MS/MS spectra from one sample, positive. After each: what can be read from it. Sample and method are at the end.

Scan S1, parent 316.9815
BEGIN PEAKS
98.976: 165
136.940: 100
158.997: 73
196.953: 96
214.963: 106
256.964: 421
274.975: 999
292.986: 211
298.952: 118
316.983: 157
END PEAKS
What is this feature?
Likely inorganic or metal-containing ion. Estimated probability 0.65.

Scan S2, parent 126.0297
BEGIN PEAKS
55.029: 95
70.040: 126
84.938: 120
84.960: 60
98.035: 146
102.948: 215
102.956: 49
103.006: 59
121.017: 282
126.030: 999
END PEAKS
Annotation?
Composition C4H4N3O2+; not identified further. Possibly formed in the source.

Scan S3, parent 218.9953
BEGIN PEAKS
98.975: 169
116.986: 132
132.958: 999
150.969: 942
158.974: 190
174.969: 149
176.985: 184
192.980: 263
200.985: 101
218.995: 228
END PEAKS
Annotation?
Likely inorganic or metal-containing ion. Estimated probability 0.80.

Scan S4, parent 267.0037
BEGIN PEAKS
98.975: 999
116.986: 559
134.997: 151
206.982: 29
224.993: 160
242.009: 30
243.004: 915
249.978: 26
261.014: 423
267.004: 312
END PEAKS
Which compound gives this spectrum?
Probably not a sample metabolite as such: calcium adduct ion, CaC7H7N4O5+. Estimated probability 0.79.

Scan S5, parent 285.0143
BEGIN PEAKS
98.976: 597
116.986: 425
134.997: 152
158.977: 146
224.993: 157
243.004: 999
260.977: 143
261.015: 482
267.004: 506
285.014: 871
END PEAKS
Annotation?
Losses from the precursor: H2O to 267.004, C2H2O to 243.004, C2H4O2 to 224.993. Formula: undetermined. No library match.

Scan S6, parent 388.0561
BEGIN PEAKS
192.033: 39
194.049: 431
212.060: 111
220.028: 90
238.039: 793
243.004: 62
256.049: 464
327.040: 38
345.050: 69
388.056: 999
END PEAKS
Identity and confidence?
Formula: undetermined. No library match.

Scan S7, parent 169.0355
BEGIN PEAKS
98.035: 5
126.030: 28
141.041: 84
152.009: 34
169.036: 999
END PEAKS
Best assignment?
[M+H]+ of C5H4N4O3, probably Uric acid, O=c1[nH]c(=O)c2[nH]c(O)nc2[nH]1. Estimated probability 0.89.
Assigned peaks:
- 169.036 C5H5N4O3+ (precursor)
- 141.041 C4H5N4O2+ (CO lost)
- 126.030 C4H4N3O2+ (HNCO lost)
- 98.035 C3H4N3O+ (C2HNO2 lost)
Possible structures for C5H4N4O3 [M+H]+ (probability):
- 0.89 Uric acid, O=c1[nH]c(=O)c2[nH]c(O)nc2[nH]1
- 0.04 2,4-dihydro-1H-pyrazolo[4,3-d]pyrimidine-3,5,7-trione, O=c1[nH]c(=O)c2[nH][nH]c(=O)c2[nH]1
- 0.07 none of these

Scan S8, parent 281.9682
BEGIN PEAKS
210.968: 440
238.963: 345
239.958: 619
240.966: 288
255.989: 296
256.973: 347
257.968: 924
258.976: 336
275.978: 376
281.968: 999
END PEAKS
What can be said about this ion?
Likely inorganic or metal-containing ion. Estimated probability 0.65.

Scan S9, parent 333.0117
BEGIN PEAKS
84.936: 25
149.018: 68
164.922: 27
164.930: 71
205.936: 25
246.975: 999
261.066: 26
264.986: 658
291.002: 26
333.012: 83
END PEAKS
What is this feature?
Likely inorganic or metal-containing ion. Estimated probability 0.65.

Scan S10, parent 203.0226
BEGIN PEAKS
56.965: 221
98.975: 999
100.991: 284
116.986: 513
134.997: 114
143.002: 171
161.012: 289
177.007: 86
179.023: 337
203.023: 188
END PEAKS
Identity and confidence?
Probably not a sample metabolite as such: calcium adduct ion, CaC6H11O5+. Estimated probability 0.87.

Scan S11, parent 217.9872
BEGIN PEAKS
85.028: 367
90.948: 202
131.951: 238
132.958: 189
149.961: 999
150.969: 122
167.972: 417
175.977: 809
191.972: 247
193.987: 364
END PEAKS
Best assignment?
Likely inorganic or metal-containing ion. Estimated probability 0.80.

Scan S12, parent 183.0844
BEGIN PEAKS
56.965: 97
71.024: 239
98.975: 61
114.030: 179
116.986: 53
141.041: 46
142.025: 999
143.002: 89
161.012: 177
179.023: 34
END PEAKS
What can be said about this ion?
Composition C9H12NO3+; not identified further. What was isolated is the M+1 isotope of that ion.

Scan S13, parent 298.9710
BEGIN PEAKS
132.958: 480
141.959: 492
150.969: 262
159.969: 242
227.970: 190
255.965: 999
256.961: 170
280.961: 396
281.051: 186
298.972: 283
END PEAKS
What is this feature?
Likely inorganic or metal-containing ion. Estimated probability 0.65.

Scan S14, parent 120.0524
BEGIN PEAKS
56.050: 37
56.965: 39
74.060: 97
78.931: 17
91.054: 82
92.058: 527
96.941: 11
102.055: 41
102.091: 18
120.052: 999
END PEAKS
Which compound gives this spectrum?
Losses from the precursor: CO to 92.058. Low-mass fragments fit 74.060 C3H8NO+, 56.050 C3H6N+. Formula: undetermined. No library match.

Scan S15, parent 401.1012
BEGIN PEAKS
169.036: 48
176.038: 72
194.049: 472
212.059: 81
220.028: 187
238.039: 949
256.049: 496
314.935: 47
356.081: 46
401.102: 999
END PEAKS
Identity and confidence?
Probably not a sample metabolite as such: iron adduct ion, FeC18H23N3O4+. Estimated probability 0.77.

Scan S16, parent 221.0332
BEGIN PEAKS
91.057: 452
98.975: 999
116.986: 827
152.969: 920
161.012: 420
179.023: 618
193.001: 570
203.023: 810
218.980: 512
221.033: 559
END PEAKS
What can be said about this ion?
Probably not a sample metabolite as such: calcium adduct ion, CaC7H12NO3Na+. Estimated probability 0.60.

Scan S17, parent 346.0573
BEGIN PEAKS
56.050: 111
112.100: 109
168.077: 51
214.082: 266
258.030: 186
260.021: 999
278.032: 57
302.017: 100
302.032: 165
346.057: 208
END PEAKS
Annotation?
Low-mass fragments fit 168.077 C7H10N3O2+, 56.050 C3H6N+. Formula: undetermined. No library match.

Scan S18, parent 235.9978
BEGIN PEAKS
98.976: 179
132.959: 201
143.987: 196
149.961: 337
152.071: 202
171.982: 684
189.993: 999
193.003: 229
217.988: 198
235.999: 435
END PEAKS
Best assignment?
Likely inorganic or metal-containing ion. Estimated probability 0.65.

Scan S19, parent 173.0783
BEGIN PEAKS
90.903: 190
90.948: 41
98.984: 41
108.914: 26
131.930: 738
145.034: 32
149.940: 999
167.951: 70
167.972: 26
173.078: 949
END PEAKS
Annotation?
Likely inorganic or metal-containing ion. Estimated probability 0.80.

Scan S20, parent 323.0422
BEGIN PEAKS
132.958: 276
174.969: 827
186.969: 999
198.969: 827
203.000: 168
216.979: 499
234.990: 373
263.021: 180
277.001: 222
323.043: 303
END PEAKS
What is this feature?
Likely inorganic or metal-containing ion. Estimated probability 0.65.

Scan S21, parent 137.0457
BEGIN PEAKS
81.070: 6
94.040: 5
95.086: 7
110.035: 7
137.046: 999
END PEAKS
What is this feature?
Likely formula C5H4N4O ([M+H]+, ion C5H5N4O+).

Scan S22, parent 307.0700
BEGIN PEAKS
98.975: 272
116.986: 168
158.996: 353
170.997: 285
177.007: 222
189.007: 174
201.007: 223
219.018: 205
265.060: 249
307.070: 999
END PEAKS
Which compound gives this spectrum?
Probably not a sample metabolite as such: calcium adduct ion, CaC10H19O8+. Estimated probability 0.73.

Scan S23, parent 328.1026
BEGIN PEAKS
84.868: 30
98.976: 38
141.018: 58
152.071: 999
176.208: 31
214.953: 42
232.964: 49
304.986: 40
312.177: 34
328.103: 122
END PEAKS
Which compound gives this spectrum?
[M+H]+ of C14H17NO8; a weak lead is Acetaminophen glucuronide, CC(=O)Nc1ccc(OC2OC(C(=O)O)C(O)C(O)C2O)cc1 or something close to it. Estimated probability 0.56.
Assigned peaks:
- 328.103 C14H18NO8+ (precursor)
- 152.071 C8H10NO2+ (C6H8O6 lost)
- 141.018 C6H5O4+ (C8H13NO4 lost)
Possible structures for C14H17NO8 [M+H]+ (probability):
- 0.34 Acetaminophen glucuronide, CC(=O)Nc1ccc(OC2OC(C(=O)O)C(O)C(O)C2O)cc1
- 0.66 none of these

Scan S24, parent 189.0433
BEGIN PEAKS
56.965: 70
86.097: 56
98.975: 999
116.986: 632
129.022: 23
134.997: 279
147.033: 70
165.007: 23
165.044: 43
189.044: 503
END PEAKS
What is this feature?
Probably not a sample metabolite as such: calcium adduct ion, CaC6H13O4+. Estimated probability 0.91.

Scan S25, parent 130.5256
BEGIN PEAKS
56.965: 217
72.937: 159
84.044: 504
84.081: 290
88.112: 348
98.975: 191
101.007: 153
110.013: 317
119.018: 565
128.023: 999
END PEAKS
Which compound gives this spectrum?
Formula: undetermined. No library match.

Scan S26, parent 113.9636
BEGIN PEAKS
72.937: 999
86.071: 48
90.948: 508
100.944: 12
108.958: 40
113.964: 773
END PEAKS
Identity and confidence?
Probably not a sample metabolite as such: iron adduct ion, FeC2H4NO+. Estimated probability 0.97.

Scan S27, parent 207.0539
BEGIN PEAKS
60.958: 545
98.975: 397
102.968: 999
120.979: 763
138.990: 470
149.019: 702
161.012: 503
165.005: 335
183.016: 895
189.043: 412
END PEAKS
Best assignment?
Losses from the precursor: H2O to 189.043, C2H6O to 161.012. Formula: undetermined. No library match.

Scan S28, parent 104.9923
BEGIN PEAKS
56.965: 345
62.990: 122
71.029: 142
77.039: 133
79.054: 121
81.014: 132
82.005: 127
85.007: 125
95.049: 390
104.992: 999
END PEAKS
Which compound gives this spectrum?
Formula: undetermined. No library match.

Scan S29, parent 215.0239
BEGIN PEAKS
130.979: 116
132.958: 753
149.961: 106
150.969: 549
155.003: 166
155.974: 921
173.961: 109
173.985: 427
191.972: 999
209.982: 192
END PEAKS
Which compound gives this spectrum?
Likely inorganic or metal-containing ion. Estimated probability 0.80.

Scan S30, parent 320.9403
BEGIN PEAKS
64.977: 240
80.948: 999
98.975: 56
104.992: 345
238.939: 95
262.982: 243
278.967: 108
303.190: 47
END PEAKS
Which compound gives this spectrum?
Likely inorganic or metal-containing ion. Estimated probability 0.65.

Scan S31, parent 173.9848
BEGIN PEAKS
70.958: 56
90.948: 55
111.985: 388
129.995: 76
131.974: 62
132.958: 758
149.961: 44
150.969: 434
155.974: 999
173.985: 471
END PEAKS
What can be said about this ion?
Likely inorganic or metal-containing ion. Estimated probability 0.80.

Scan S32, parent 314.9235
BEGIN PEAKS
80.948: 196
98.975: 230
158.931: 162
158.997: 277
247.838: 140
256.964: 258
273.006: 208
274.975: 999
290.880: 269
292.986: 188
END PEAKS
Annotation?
Likely inorganic or metal-containing ion. Estimated probability 0.65.

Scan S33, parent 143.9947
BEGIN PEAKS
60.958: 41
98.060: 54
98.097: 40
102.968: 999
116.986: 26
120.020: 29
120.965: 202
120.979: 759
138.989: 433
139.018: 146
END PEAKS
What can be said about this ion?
Likely inorganic or metal-containing ion. Estimated probability 0.80.

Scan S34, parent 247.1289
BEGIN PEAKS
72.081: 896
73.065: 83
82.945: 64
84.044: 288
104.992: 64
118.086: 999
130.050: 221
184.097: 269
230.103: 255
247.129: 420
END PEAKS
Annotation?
[M+H]+ of C10H18N2O5; best candidate, uncertain: gamma-glutamylvaline, CC(C)C(NC(=O)CCC(N)C(=O)O)C(=O)O. Likely class: Carboxylic acids and derivatives. Estimated probability 0.70.
Assigned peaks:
- 247.129 C10H19N2O5+ (precursor)
- 230.103 C10H16NO5+ (NH3 lost)
- 184.097 C9H14NO3+ (CH5NO2 lost)
- 130.050 C5H8NO3+ (C5H11NO2 lost)
- 118.086 C5H12NO2+ (C5H7NO3 lost)
- 84.044 C4H6NO+ (C6H13NO4 lost)
- 73.065 C4H9O+ (C6H10N2O4 lost)
- 72.081 C4H10N+ (C6H9NO5 lost)
Possible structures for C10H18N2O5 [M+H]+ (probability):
- 0.70 gamma-glutamylvaline, CC(C)C(NC(=O)CCC(N)C(=O)O)C(=O)O
- 0.04 2-amino-5-[[(1S)-1-carboxybutyl]amino]-5-oxopentanoic acid, CCCC(NC(=O)CCC(N)C(=O)O)C(=O)O
- 0.26 none of these
